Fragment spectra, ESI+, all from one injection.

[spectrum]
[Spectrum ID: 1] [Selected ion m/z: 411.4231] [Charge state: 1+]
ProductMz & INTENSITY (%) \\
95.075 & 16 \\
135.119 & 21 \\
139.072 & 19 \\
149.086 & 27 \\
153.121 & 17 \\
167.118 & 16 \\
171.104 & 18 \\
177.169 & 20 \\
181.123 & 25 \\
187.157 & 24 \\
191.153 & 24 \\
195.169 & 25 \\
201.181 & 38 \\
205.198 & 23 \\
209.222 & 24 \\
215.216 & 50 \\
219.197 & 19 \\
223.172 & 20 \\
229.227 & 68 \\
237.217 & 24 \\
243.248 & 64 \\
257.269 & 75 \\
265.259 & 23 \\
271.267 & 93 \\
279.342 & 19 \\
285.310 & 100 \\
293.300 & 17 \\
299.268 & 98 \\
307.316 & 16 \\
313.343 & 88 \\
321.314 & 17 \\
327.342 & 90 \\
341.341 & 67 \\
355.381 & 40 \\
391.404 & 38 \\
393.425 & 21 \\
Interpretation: Tentative composition C27H55O2+. This scan alone may not settle the call. Some main peaks are unassigned, so the spectrum may be mixed. Elutes at 68.5 min.

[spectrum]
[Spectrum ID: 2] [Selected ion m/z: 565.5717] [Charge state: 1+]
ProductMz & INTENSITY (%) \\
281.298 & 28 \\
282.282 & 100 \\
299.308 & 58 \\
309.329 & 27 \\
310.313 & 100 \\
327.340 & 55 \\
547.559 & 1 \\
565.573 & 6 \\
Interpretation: Likely N-[2-(hexadecanoylamino)ethyl]octadecanamide, CCCCCCCCCCCCCCCCCC(=O)NCCNC(=O)CCCCCCCCCCCCCCC or a close isomer (C36H72N2O2, [M+H]+). Class: Fatty Acyls. Elutes at 68.8 min.
Fragment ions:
  281.298 C18H37N2+
  282.282 C18H36NO+
  299.308 C18H39N2O+
  309.329 C20H41N2+
  310.313 C20H40NO+
  327.340 C20H43N2O+
  565.573 precursor
Chance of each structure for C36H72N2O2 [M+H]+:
  N-[2-(hexadecanoylamino)ethyl]octadecanamide, CCCCCCCCCCCCCCCCCC(=O)NCCNC(=O)CCCCCCCCCCCCCCC 73%
  not listed 27%

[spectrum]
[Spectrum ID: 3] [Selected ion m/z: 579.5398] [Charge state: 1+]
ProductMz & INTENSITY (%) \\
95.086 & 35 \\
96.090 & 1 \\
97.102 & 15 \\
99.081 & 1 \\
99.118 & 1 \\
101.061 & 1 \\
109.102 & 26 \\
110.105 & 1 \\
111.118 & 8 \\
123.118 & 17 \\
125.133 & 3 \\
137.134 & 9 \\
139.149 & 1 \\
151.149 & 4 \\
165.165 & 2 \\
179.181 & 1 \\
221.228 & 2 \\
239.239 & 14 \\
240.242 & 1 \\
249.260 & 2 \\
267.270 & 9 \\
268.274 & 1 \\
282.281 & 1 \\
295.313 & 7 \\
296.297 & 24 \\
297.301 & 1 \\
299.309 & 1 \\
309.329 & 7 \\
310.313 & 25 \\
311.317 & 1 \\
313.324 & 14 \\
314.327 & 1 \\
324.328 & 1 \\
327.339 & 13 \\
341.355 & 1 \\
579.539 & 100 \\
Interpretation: Tentative composition C37H71O4+. Elutes at 68.8 min.
Fragment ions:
  95.086 C7H11+
  97.102 C7H13+
  101.061 C5H9O2+
  109.102 C8H13+
  111.118 C8H15+
  123.118 C9H15+
  125.133 C9H17+
  137.134 C10H17+
  151.149 C11H19+
  165.165 C12H21+
  221.228 C16H29+
  239.239 C16H31O+
  249.260 C18H33+
  267.270 C18H35O+
  579.539 precursor

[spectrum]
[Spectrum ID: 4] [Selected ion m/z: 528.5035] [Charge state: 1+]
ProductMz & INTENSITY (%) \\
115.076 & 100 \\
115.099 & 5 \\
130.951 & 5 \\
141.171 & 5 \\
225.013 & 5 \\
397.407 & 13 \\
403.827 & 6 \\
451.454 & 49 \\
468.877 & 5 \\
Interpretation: Tentative composition C32H66NO4+. Elutes at 68.9 min.
Fragment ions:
  115.076 C6H11O2+
  397.407 C26H53O2+
  451.454 C30H59O2+

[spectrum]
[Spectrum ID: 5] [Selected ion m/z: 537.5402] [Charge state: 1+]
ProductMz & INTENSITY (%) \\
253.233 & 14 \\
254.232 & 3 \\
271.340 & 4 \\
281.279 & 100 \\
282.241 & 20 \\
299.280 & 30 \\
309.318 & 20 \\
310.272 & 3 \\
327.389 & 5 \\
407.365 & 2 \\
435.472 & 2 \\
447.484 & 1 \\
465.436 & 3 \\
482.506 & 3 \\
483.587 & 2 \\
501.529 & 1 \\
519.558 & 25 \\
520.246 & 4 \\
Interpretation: Composition C34H69N2O2+; not identified further. This scan alone may not settle the call. Some main peaks are unassigned, so the spectrum may be mixed. Elutes at 69.0 min.

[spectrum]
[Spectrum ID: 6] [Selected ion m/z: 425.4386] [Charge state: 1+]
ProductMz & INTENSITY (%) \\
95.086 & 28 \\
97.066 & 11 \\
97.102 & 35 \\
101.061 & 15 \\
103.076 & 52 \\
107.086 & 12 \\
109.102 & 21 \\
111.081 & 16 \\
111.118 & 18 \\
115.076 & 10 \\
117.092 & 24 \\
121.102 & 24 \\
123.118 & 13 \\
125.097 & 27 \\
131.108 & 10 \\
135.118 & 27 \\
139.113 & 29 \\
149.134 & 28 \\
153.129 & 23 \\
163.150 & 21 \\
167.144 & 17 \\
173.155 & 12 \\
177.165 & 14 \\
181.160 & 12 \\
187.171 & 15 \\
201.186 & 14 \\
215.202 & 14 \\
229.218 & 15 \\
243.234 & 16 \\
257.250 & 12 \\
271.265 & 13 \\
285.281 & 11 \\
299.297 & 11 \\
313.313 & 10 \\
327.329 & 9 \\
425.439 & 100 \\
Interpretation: Tentatively methyl heptacosanoate, CCCCCCCCCCCCCCCCCCCCCCCCCCC(=O)OC or a related isomer (C28H56O2, [M+H]+). Elutes at 69.0 min.
Fragment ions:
  95.086 C7H11+
  97.066 C6H9O+
  97.102 C7H13+
  101.061 C5H9O2+
  103.076 C5H11O2+
  107.086 C8H11+
  109.102 C8H13+
  111.081 C7H11O+
  111.118 C8H15+
  115.076 C6H11O2+
  117.092 C6H13O2+
  121.102 C9H13+
  123.118 C9H15+
  125.097 C8H13O+
  131.108 C7H15O2+
  135.118 C10H15+
  139.113 C9H15O+
  149.134 C11H17+
  153.129 C10H17O+
  163.150 C12H19+
  167.144 C11H19O+
  173.155 C10H21O2+
  177.165 C13H21+
  181.160 C12H21O+
  187.171 C11H23O2+
  201.186 C12H25O2+
  215.202 C13H27O2+
  229.218 C14H29O2+
  243.234 C15H31O2+
  257.250 C16H33O2+
  271.265 C17H35O2+
  285.281 C18H37O2+
  299.297 C19H39O2+
  313.313 C20H41O2+
  327.329 C21H43O2+
  425.439 precursor
Chance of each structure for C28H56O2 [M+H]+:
  methyl heptacosanoate, CCCCCCCCCCCCCCCCCCCCCCCCCCC(=O)OC 21%
  ethyl hexacosanoate, CCCCCCCCCCCCCCCCCCCCCCCCCC(=O)OCC 4%
  octacosanoate, CCCCCCCCCCCCCCCCCCCCCCCCCCCC(=O)O 3%
  not listed 72%

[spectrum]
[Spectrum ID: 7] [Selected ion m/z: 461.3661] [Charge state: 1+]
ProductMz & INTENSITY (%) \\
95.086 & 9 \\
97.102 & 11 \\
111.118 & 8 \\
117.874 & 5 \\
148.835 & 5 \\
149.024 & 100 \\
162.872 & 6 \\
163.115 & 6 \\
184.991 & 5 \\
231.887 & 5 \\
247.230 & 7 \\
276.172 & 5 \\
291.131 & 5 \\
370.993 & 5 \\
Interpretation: Tentative composition C29H49O4+. Elutes at 69.2 min.
Fragment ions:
  95.086 C7H11+
  97.102 C7H13+
  111.118 C8H15+
  149.024 C8H5O3+
Chance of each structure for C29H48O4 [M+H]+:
  2-henicosoxycarbonylbenzoic acid, CCCCCCCCCCCCCCCCCCCCCOC(=O)c1ccccc1C(=O)O 10%
  1-O-decyl 2-O-undecyl benzene-1,2-dicarboxylate, CCCCCCCCCCCOC(=O)c1ccccc1C(=O)OCCCCCCCCCC 7%
  not listed 83%

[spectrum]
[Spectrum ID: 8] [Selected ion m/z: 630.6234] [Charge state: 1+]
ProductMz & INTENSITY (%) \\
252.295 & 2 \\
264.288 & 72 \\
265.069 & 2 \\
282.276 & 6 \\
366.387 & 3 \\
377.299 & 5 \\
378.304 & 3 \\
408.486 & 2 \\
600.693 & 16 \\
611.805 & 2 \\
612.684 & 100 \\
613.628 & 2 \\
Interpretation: Composition C42H80NO2+; not identified further. This scan alone may not settle the call. Some main peaks are unassigned, so the spectrum may be mixed. Elutes at 69.2 min.

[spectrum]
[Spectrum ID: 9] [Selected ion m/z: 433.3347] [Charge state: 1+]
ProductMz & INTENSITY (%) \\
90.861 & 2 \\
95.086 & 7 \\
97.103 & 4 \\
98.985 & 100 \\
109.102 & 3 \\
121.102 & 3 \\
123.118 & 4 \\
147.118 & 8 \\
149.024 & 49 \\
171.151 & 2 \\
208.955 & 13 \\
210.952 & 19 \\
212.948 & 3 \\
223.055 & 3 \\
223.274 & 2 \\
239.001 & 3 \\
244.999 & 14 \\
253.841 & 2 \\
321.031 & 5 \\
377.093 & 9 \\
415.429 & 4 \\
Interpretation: Tentative composition C27H45O4+. Elutes at 69.2 min.

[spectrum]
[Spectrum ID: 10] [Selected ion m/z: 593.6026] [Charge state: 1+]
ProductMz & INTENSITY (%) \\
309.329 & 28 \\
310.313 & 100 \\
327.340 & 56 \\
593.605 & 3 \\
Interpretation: Likely CCCCCCCCCCCCCCCCCC(=O)NCCNC(=O)CCCCCCCCCCCCCCCCC or a close isomer (C38H76N2O2, [M+H]+). Class: Fatty Acyls. Elutes at 69.2 min.
Fragment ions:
  309.329 C20H41N2+
  310.313 C20H40NO+
  327.340 C20H43N2O+
  593.605 precursor
Chance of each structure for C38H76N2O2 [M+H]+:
  CCCCCCCCCCCCCCCCCC(=O)NCCNC(=O)CCCCCCCCCCCCCCCCC 75%
  not listed 25%

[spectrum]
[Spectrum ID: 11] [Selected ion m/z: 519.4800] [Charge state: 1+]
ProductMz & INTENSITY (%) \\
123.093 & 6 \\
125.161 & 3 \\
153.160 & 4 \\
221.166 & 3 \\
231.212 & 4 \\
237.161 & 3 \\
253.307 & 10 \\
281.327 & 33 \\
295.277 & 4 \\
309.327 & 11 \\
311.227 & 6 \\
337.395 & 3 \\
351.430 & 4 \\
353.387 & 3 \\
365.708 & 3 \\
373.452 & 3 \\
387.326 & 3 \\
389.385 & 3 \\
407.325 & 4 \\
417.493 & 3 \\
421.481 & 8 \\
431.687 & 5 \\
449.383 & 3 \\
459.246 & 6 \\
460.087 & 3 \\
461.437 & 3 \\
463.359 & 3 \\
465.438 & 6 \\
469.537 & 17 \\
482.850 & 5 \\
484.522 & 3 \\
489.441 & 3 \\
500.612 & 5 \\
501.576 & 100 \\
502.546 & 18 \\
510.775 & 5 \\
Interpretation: Tentative composition C32H64NaO3+. Another ion of the same compound would help confirm this. Elutes at 69.3 min.

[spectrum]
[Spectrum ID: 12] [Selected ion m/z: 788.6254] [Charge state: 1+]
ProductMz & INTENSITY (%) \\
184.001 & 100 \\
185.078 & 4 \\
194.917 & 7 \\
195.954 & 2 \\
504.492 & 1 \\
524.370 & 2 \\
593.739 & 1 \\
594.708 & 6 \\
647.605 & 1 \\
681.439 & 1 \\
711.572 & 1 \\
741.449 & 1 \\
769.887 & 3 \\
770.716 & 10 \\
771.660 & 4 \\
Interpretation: Tentative composition C44H87NO8P+. This scan alone may not settle the call. Elutes at 69.7 min.

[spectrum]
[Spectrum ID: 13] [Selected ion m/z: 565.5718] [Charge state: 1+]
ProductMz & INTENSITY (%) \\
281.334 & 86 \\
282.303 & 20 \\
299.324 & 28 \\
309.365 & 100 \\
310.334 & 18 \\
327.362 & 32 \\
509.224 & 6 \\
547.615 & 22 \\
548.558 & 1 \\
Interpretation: Composition C36H73N2O2+; not identified further. This scan alone may not settle the call. Some main peaks are unassigned, so the spectrum may be mixed. Elutes at 69.9 min.

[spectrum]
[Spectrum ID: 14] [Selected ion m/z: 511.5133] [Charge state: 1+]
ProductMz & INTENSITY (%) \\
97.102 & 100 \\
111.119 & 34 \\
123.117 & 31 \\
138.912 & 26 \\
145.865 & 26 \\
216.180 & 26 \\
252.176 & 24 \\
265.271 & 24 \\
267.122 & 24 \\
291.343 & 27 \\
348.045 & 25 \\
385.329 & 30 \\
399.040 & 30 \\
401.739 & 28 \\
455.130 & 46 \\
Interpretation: Tentative composition C33H67O3+. Elutes at 69.9 min.

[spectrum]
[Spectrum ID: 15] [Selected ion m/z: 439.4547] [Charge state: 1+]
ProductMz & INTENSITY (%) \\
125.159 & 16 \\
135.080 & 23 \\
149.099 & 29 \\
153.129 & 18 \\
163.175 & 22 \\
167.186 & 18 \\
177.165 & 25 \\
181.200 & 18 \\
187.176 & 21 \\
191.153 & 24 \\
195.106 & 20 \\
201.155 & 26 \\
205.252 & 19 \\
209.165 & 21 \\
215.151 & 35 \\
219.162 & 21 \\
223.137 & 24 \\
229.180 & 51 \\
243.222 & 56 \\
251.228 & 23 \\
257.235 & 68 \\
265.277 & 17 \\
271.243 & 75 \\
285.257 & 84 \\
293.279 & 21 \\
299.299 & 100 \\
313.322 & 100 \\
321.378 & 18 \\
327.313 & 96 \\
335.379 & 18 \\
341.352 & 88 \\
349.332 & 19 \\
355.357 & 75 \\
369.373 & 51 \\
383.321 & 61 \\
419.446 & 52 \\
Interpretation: Composition C29H59O2+; not identified further. This scan alone may not settle the call. Some main peaks are unassigned, so the spectrum may be mixed. Elutes at 70.0 min.

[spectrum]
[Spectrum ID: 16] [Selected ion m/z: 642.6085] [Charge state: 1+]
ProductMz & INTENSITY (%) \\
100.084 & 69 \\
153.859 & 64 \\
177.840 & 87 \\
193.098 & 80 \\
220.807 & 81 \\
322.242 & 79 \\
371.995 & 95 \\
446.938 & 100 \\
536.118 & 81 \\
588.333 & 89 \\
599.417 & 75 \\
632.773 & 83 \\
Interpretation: Tentative composition C39H80NO5+. Some main peaks are unassigned, so the spectrum may be mixed. Elutes at 70.1 min.

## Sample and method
Organism: Mus musculus
Acquired on: LTQ Orbitrap Velos
Preparation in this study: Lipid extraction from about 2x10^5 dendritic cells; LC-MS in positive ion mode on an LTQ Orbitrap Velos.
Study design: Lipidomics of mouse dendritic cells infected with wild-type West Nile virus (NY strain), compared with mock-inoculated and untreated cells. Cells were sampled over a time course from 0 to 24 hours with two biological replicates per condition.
Sample: treatment: West Nile virus wild type (WNV-NY); method: lipidomics, positive mode, LTQ Orbitrap Velos; material: dendritic cells; time: 24 h
Data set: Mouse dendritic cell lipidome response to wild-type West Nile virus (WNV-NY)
Keywords: omics, proteomics, West Nile virus
